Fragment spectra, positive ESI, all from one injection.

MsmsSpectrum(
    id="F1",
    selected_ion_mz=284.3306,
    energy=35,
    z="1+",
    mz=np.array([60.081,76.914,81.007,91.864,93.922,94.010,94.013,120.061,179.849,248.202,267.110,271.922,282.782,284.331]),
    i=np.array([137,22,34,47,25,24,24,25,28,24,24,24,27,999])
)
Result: The ion is C19H42N+. tR 368 s.

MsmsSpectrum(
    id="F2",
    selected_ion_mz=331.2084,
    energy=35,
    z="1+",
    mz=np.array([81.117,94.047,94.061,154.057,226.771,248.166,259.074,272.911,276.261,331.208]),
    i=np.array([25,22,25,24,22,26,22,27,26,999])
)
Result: Tentative composition C15H32NaO6+. Another ion of the same compound would help confirm this. tR 343 s.

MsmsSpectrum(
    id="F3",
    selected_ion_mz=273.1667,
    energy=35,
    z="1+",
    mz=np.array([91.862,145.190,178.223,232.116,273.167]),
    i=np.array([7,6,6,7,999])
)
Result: The ion is C12H26NaO5+. Another ion of the same compound would help confirm this. tR 402 s.

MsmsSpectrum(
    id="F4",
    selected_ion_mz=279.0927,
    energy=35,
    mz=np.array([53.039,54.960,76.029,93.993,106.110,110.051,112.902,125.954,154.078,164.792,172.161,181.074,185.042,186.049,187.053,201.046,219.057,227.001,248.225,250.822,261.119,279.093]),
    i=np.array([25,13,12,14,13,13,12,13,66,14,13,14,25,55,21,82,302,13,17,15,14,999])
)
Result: Tentative composition C18H16OP+. tR 341 s.

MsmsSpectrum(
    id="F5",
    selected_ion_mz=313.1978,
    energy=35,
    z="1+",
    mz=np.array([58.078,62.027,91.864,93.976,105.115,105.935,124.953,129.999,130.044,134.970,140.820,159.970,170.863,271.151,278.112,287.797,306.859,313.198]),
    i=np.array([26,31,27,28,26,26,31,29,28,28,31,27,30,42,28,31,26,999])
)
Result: The ion is C15H30NaO5+. Another ion of the same compound would help confirm this. tR 375 s.

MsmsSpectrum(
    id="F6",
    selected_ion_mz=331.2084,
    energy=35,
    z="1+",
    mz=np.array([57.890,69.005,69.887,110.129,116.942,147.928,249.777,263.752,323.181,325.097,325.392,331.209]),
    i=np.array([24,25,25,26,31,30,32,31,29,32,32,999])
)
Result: Tentative composition C15H32NaO6+. Another ion of the same compound would help confirm this. tR 379 s.

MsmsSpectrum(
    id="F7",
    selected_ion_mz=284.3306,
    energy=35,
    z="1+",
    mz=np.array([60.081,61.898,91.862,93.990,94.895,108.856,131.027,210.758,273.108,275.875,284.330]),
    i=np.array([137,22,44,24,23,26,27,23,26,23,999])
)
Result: Tentatively cetrimonium, CCCCCCCCCCCCCCCC[N+](C)(C)C or a related isomer (C19H42N, [M]+). tR 348 s.

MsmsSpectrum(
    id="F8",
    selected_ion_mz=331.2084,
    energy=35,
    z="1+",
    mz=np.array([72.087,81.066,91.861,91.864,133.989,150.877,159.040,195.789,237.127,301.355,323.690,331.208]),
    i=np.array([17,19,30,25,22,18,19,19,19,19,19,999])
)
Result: Tentative composition C15H32NaO6+. Another ion of the same compound would help confirm this. tR 367 s.

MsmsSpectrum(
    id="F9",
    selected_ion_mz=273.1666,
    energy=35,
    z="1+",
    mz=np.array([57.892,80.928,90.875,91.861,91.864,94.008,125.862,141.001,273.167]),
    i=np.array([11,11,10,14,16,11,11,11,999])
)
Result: Tentative composition C12H26NaO5+. Another ion of the same compound would help confirm this. tR 380 s.

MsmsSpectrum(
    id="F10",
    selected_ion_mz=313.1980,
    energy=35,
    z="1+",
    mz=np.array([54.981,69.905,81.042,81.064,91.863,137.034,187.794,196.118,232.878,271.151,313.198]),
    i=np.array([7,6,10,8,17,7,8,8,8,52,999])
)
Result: Tentative composition C15H30NaO5+. This scan alone may not settle the call. tR 353 s.

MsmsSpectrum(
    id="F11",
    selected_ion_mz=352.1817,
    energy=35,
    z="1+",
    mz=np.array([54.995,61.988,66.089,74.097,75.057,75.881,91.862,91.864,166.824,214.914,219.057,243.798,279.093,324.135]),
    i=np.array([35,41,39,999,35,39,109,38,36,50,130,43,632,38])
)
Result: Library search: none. Tentative formulas, best first: C21H23FN3O+ 0.21. By mass alone: 74.097 C4H12N+. tR 343 s.

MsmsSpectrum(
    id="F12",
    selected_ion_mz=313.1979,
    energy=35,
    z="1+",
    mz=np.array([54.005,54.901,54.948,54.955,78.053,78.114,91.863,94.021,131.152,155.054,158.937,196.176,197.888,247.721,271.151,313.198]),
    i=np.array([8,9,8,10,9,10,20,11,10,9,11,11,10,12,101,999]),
    ann=["","","","","","","","","","","","","","","C12H24NaO5+ (C3H6 lost)","precursor"]
)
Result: Tentative composition C15H30NaO5+. Another ion of the same compound would help confirm this. Estimated probability 0.73. tR 365 s.

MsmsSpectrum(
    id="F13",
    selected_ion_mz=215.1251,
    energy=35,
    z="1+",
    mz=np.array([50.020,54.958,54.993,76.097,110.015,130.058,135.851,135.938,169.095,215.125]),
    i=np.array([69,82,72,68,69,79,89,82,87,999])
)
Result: Tentative composition C9H20NaO4+. Another ion of the same compound would help confirm this. tR 365 s.

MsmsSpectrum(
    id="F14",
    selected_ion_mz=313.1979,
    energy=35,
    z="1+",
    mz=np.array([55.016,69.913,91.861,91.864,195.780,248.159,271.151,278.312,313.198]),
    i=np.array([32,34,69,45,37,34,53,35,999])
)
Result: The ion is C15H30NaO5+. Another ion of the same compound would help confirm this. tR 390 s.

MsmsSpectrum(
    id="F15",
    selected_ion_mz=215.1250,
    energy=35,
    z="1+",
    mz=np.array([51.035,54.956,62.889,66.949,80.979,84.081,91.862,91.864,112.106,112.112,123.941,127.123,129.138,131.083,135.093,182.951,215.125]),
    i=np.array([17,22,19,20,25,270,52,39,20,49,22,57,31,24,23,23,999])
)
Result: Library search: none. No formula scored well. By mass alone: 112.112 C7H14N+. tR 342 s.

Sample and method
MS platform: Thermo Q Exactive Orbitrap
Run type: blank
Title: Metabolomic analysis of Axon Regeneration in Xenopus laevis Retina
Repository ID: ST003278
